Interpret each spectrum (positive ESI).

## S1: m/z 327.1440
131.086=55% [C10H11+]
133.101=56% [C10H13+]
141.037=100%
145.101=72% [C11H13+]
161.096=57% [C11H13O+]
175.076=60% [C11H11O2+]
189.091=66% [C12H13O2+]
203.107=70% [C13H15O2+]
231.102=78% [C14H15O3+]
249.111=73%
263.128=66% [C15H19O4+]
277.106=58%
309.190=66%
327.142=57% [precursor]
Assignment: C16H23O7+; most likely C16H22O7 as [M+H]+. No structure assigned. Estimated probability 0.89. Retention time: 5.4 min.

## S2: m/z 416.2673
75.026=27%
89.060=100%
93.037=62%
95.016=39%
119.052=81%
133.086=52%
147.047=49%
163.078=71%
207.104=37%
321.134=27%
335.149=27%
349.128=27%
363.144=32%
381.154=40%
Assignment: Small ions: 133.086 C6H13O3+, 89.060 C4H9O2+. Commonly read as 133.086 (polyethylene glycol unit), 89.060 (polyethylene glycol unit), though other structures fit. Formula: undetermined. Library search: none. Retention time: 5.7 min.

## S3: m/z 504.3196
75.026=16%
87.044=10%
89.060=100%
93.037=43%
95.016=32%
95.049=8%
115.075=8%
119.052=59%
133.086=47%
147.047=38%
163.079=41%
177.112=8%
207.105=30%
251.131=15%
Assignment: Small ions: 133.086 C6H13O3+, 115.075 C6H11O2+, 95.049 C6H7O+, 89.060 C4H9O2+, 87.044 C4H7O2+. Commonly read as 133.086 (polyethylene glycol unit), 89.060 (polyethylene glycol unit), though other structures fit. Formula: undetermined. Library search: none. Retention time: 6.0 min.

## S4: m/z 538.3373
81.070=3% [C6H9+]
93.070=4% [C7H9+]
95.049=3% [C6H7O+]
95.086=3% [C7H11+]
110.096=49% [C7H12N+]
121.065=3% [C8H9O+]
135.081=3% [C9H11O+]
151.075=4% [C9H11O2+]
432.310=4% [C26H42NO4+]
450.323=13% [C26H44NO5+]
502.319=3%
520.251=4%
520.322=14%
538.337=100% [precursor]
Assignment: [M+H]+ of C29H47NO8; a weak lead is Sabadine, CC(=O)OC1CCC2(C)C(CCC3C2CC2(O)C4CN5CC(C)CCC5C(C)(O)C4(O)C(O)CC32O)C1O or something close to it. Estimated probability 0.51. Retention time: 6.2 min.
Ranked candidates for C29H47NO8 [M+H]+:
  Sabadine, CC(=O)OC1CCC2(C)C(CCC3C2CC2(O)C4CN5CC(C)CCC5C(C)(O)C4(O)C(O)CC32O)C1O, p=34%
  not listed, p=66%

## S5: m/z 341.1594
119.085=34% [C9H11+]
165.055=32% [C9H9O3+]
203.107=47% [C13H15O2+]
217.123=34% [C14H17O2+]
231.101=36% [C14H15O3+]
245.117=43% [C15H17O3+]
247.097=100% [C14H15O4+]
249.112=29% [C14H17O4+]
263.129=44% [C15H19O4+]
279.123=26% [C15H19O5+]
291.122=31% [C16H19O5+]
305.138=28% [C17H21O5+]
309.134=27% [C16H21O6+]
323.151=29%
Assignment: C17H25O7+; most likely C17H24O7 as [M+H]+. No structure assigned. Estimated probability 0.90. Retention time: 6.5 min.

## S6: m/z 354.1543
204.065=22% [C11H10NO3+]
220.097=45% [C12H14NO3+]
230.082=27%
248.092=30% [C13H14NO4+]
258.077=30% [C14H12NO4+]
262.108=28% [C14H16NO4+]
280.118=55% [C14H18NO5+]
290.104=23%
291.159=34%
294.135=37%
319.154=49%
322.129=100% [C16H20NO6+]
337.165=54%
354.157=25% [precursor]
Assignment: C17H24NO7+; most likely C17H23NO7 as [M+H]+. No structure assigned. Estimated probability 0.78. Retention time: 7.1 min.

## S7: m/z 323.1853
133.101=63% [C10H13+]
154.123=64%
157.101=74% [C12H13+]
199.111=66%
203.107=77% [C13H15O2+]
209.081=86% [C11H13O4+]
217.122=74% [C14H17O2+]
231.101=63%
245.117=90% [C15H17O3+]
245.154=69% [C16H21O2+]
287.164=64% [C18H23O3+]
305.139=65%
305.175=93% [C18H25O4+]
323.184=100% [precursor]
Assignment: C18H27O5+; most likely C18H26O5 as [M+H]+. No structure assigned. Estimated probability 0.76. Retention time: 7.1 min.

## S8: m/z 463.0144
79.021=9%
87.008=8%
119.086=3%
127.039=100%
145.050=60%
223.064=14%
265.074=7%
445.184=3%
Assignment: Small ions: 145.050 C6H9O4+, 127.039 C6H7O3+, 87.008 C3H3O3+. Candidate ion formulas, none certain: C14H16N4O8PS2+ (score 0.25, explains 96%). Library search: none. Retention time: 7.2 min.

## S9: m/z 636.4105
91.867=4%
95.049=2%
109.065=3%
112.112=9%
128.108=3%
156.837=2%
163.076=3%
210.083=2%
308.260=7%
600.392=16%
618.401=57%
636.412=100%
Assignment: Neutral losses: H2O to 618.401. Small ions: 112.112 C7H14N+. Formula: undetermined. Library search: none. Retention time: 7.5 min.

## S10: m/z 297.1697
119.086=53% [C9H11+]
133.101=63% [C10H13+]
141.055=100% [C7H9O3+]
159.080=54% [C11H11O+]
159.117=60% [C12H15+]
161.133=51% [C12H17+]
173.132=61% [C13H17+]
201.128=73% [C14H17O+]
205.086=64%
205.122=56% [C13H17O2+]
219.138=74% [C14H19O2+]
247.133=62% [C15H19O3+]
265.107=74%
279.159=66% [C16H23O4+]
Assignment: C16H25O5+; most likely C16H24O5 as [M+H]+. No structure assigned. Estimated probability 0.86. Retention time: 7.6 min.

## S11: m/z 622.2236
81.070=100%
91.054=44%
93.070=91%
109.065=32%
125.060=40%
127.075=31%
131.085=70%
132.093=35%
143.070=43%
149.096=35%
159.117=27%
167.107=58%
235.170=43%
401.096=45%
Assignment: Small ions: 167.107 C10H15O2+, 159.117 C12H15+, 149.096 C10H13O+, 143.070 C7H11O3+, 131.085 C10H11+, 127.075 C7H11O2+, 125.060 C7H9O2+, 109.065 C7H9O+, 93.070 C7H9+, 91.054 C7H7+, 81.070 C6H9+. Commonly read as 91.054 (benzyl or tropylium), though other structures fit. Candidate ion formulas, none certain: C28H36N3O13+ (score 0.22, explains 100%). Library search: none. Retention time: 9.5 min.

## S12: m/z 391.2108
95.086=3%
107.086=3%
149.023=100% [C8H5O3+]
157.101=3%
167.034=12% [C8H7O4+]
391.210=18% [precursor]
Assignment: C22H31O6+; most likely C22H30O6 as [M+H]+. No structure assigned. Estimated probability 0.88. Retention time: 9.8 min.

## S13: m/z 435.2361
93.070=3% [C7H9+]
95.086=3% [C7H11+]
105.070=4% [C8H9+]
107.086=4% [C8H11+]
115.076=6% [C6H11O2+]
119.086=4% [C9H11+]
121.101=3% [C9H13+]
133.101=3% [C10H13+]
145.101=3% [C11H13+]
146.982=3%
321.145=14%
337.162=16% [C16H26NaO6+]
417.225=9% [C22H34NaO6+]
435.236=100% [precursor]
Assignment: Ion formula probably C22H36NaO7+. Another ion of the same compound would help confirm this. Estimated probability 0.54. Retention time: 10.2 min.

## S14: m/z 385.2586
81.070=9% [C6H9+]
95.086=9% [C7H11+]
109.101=11% [C8H13+]
121.101=9% [C9H13+]
133.101=11% [C10H13+]
147.117=10% [C11H15+]
187.112=9% [C13H15O+]
199.148=9% [C15H19+]
201.164=13% [C15H21+]
225.164=10%
243.174=20%
275.201=100% [C18H27O2+]
285.186=16% [C19H25O2+]
317.211=17% [C20H29O3+]
Assignment: C21H37O6+; most likely C21H36O6 as [M+H]+. No structure assigned. Estimated probability 0.82. Retention time: 10.5 min.

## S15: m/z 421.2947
81.070=9% [C6H9+]
89.060=7%
95.049=24% [C6H7O+]
95.086=7% [C7H11+]
107.086=8% [C8H11+]
109.101=50% [C8H13+]
121.101=8% [C9H13+]
123.117=6% [C9H15+]
137.060=9% [C8H9O2+]
145.101=6% [C11H13+]
169.087=14% [C9H13O3+]
171.138=100% [C10H19O2+]
172.141=81%
193.159=9% [C13H21O+]
Assignment: Ion formula C25H41O5+; adduct and structure open. A better scan would help confirm this. Estimated probability 0.94. Retention time: 11.2 min.

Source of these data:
Source given for the study: environmental samples
Mass spectrometer: Q Exactive
Study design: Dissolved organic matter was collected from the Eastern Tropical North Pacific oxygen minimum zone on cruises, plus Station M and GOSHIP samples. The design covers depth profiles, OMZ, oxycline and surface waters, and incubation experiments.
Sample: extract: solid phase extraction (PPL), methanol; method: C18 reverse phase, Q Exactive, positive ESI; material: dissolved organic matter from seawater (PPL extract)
Data set: Lab ETNP 2017 and 2018
